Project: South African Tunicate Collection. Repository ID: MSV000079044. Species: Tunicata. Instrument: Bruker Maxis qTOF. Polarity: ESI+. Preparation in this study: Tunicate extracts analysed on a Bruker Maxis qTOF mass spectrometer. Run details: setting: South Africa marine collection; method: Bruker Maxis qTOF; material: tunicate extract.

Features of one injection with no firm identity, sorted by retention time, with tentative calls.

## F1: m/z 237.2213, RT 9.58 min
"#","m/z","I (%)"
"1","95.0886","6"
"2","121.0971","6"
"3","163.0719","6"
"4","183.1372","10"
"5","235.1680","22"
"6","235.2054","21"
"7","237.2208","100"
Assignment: Best ion formula, uncertain: C16H29O+. A better scan would help confirm this.

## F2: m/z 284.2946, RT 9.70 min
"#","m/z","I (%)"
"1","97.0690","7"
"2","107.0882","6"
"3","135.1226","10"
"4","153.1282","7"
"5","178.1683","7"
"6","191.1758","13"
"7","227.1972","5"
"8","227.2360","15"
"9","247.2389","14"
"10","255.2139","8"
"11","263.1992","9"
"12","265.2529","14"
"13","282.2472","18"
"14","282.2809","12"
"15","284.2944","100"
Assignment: Fragments: 227.2360 C15H31O+, 153.1282 C10H17O+. The ion is C18H38NO+.

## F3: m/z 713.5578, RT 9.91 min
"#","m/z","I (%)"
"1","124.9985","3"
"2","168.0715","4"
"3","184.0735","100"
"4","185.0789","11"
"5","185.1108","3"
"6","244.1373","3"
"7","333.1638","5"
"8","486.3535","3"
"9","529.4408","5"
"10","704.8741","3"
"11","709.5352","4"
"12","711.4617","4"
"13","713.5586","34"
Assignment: Best ion formula, uncertain: C40H78N2O6P+.

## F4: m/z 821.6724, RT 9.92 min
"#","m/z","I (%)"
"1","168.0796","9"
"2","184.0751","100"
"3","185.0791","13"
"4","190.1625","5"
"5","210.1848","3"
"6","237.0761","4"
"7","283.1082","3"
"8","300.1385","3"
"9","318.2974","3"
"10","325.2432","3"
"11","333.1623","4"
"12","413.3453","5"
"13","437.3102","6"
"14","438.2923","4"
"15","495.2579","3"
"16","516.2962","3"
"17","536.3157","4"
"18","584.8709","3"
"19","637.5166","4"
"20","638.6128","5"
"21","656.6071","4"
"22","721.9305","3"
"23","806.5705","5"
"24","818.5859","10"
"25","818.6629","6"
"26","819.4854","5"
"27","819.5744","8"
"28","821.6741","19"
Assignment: Peaks explained: 638.6128 C40H80NO4+, 637.5166 C35H74O7P+, 413.3453 C28H45O2+, 168.0796 C5H15NO3P+. Likely the lipid PC 37:0 (C45H90NO8P, [M+NH4]+).

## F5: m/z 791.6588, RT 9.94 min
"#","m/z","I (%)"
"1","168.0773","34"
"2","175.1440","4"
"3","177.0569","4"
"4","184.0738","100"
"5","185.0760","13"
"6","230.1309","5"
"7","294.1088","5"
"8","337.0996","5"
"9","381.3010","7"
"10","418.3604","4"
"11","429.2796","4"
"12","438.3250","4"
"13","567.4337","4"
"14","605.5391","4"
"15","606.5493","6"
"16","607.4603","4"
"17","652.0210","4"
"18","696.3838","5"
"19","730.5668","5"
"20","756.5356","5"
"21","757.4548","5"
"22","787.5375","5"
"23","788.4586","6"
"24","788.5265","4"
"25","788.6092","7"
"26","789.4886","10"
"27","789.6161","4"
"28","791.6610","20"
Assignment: Best ion formula, uncertain: C44H92N2O7P+. A better scan would help confirm this.

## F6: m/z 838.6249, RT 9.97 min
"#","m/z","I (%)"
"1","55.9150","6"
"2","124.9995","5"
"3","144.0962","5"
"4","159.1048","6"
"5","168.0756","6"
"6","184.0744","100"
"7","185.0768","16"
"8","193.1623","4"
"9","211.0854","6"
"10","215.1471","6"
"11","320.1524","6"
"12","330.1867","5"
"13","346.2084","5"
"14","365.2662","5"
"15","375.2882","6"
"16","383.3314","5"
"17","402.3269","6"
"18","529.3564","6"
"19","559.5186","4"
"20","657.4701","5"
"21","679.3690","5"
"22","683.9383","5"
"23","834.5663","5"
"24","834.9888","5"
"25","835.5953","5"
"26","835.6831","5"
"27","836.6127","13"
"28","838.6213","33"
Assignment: Best ion formula, uncertain: C48H89NO8P+.

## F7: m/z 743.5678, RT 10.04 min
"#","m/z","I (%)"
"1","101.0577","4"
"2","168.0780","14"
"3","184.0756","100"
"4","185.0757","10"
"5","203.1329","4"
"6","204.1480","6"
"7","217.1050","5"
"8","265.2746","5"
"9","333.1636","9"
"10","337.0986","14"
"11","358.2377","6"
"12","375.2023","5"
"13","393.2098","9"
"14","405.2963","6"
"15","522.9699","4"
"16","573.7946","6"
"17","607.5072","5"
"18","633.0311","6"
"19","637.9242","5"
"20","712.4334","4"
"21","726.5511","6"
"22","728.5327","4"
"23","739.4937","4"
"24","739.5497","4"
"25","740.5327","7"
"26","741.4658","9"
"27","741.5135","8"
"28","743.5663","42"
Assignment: Tentatively the lipid SM 36:3;O3 (C41H79N2O7P, [M+H]+).

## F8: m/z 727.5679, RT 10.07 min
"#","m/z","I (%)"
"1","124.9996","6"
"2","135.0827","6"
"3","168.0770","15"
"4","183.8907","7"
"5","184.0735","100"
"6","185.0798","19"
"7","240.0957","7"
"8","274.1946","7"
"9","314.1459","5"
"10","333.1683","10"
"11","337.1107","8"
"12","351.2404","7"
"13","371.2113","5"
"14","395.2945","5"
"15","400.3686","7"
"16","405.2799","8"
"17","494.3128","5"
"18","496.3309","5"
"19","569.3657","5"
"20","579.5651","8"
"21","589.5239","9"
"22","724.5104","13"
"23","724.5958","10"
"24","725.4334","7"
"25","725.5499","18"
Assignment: Tentatively the lipid SM 36:3;O2 (C41H79N2O6P, [M+H]+). A better scan would help confirm this.

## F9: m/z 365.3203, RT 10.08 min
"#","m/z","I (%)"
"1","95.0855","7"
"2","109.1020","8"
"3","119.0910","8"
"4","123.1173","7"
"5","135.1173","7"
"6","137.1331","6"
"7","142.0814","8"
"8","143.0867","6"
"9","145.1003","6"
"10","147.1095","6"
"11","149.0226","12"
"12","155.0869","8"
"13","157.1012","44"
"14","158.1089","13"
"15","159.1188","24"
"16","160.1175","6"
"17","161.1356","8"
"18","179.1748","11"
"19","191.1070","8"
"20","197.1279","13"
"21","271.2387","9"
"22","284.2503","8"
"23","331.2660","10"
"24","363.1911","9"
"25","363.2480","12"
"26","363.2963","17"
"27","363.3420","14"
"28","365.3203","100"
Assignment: Best ion formula, uncertain: C27H41+. A better scan would help confirm this.

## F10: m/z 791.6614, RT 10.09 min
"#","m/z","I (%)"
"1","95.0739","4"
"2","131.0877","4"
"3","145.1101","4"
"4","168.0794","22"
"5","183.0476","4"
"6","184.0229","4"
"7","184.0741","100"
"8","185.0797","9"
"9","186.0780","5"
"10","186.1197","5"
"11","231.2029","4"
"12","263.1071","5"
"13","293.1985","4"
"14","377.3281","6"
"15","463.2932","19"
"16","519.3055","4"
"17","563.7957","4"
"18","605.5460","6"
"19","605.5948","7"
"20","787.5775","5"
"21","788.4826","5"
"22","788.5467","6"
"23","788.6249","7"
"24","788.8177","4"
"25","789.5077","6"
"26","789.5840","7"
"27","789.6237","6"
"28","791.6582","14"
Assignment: Peaks explained: 605.5948 C39H77N2O2+, 168.0794 C5H15NO3P+. Tentatively the lipid PC O-36:1 (C44H88NO7P, [M+NH4]+).

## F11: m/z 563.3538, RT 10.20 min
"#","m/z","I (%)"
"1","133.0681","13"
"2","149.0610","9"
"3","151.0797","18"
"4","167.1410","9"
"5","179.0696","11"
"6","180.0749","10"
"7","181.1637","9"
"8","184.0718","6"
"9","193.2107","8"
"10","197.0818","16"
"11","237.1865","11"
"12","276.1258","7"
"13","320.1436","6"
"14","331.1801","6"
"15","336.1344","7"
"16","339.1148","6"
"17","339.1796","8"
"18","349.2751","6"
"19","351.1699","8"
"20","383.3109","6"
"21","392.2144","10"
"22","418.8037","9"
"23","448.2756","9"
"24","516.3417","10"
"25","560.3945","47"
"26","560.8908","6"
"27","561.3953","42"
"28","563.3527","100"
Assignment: Best ion formula, uncertain: C30H52NaO8+. A better scan would help confirm this.

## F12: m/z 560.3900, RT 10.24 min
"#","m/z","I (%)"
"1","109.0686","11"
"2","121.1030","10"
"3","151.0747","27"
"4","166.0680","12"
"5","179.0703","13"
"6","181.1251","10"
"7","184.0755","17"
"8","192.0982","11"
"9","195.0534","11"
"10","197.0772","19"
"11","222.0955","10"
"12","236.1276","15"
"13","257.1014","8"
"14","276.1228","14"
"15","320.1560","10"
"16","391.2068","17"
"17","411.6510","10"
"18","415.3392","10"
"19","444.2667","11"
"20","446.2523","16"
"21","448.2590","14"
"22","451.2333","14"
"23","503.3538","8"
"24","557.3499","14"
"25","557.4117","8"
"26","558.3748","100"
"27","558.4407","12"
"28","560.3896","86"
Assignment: Best ion formula, uncertain: C31H55NNaO6+. A better scan would help confirm this.

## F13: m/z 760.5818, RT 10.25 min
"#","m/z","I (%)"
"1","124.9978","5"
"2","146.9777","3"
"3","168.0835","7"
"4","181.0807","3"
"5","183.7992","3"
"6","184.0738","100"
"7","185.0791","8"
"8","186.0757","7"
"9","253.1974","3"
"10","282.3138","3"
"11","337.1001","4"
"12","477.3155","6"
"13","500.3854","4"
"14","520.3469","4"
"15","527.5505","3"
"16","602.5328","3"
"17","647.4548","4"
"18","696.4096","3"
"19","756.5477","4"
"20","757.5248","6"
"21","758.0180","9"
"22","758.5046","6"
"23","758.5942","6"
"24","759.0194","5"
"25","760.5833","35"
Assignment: Likely the lipid PC 34:1 (C42H82NO8P, [M+H]+).

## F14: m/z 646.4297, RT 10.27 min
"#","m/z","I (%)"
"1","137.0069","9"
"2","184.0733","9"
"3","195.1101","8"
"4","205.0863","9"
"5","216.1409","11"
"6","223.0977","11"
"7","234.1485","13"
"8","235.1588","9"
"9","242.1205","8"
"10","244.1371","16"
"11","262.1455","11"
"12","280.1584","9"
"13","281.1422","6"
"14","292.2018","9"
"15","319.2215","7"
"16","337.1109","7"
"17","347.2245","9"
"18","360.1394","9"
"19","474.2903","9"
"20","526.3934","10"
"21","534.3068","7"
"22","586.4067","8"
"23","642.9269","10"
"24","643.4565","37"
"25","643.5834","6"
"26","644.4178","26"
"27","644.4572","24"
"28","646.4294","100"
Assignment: Mass differences fit C2H4O2 to 586.4067. Best ion formula, uncertain: C35H61NNaO8+. A better scan would help confirm this.

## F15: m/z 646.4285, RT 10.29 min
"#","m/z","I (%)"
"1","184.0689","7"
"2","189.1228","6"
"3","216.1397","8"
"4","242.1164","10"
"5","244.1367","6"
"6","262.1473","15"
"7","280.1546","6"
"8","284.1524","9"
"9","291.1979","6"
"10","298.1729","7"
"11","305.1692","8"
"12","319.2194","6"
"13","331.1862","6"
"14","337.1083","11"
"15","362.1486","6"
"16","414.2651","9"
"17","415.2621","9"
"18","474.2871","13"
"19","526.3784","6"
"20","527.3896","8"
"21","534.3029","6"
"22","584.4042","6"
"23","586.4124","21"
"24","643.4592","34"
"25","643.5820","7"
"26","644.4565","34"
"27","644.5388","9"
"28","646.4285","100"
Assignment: Mass differences fit C2H4O2 to 586.4124. Best ion formula, uncertain: C35H61NNaO8+. A better scan would help confirm this.

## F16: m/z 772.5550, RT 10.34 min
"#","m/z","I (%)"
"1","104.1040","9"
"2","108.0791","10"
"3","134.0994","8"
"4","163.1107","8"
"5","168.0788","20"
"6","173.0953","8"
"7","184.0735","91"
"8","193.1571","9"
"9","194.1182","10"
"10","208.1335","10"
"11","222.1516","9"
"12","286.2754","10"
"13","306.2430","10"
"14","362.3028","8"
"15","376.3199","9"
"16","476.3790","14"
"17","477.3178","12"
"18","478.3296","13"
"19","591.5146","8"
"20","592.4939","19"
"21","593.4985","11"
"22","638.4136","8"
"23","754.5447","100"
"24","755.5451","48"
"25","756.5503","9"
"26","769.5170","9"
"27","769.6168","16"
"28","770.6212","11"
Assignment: Mass differences fit H2O to 754.5447, C6H12O6 to 592.4939. No formula scored well. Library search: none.

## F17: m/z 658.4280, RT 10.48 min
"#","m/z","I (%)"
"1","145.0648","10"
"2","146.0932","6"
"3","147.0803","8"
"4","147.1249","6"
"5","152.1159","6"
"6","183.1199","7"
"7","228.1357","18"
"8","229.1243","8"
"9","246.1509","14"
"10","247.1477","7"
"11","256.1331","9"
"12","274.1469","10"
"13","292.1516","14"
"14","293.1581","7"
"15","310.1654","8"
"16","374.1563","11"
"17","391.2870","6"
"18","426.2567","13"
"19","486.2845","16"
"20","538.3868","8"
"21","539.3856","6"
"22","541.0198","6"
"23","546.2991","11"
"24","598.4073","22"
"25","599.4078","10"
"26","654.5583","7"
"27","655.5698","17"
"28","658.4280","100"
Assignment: Mass differences fit C2H4O2 to 598.4073. Low-mass fragments fit 147.1249 C5H15N4O+. No formula scored well. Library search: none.

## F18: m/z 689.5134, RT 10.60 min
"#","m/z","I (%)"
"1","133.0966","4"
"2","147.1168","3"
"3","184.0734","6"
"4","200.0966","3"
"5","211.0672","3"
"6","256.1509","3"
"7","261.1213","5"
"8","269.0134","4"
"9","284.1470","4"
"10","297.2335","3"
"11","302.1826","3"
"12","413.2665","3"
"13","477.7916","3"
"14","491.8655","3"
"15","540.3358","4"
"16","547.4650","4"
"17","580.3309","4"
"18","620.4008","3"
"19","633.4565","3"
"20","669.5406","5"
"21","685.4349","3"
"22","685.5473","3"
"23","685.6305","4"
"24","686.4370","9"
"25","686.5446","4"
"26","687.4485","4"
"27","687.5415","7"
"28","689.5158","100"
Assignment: Mass differences fit C4H8 to 633.4565. Low-mass fragments fit 147.1168 C11H15+, 133.0966 C5H13N2O2+. No formula scored well. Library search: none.

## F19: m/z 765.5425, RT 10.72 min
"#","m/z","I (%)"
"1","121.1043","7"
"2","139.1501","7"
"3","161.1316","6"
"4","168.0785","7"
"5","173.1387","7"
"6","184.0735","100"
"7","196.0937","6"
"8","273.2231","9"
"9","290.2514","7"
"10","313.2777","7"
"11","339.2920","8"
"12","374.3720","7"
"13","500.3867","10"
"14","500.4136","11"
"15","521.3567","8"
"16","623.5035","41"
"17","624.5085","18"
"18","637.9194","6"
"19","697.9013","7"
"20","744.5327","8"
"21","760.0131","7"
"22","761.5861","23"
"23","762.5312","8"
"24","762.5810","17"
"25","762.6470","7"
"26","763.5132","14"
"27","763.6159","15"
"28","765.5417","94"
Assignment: Low-mass fragments fit 173.1387 C7H17N4O+. No formula scored well. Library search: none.
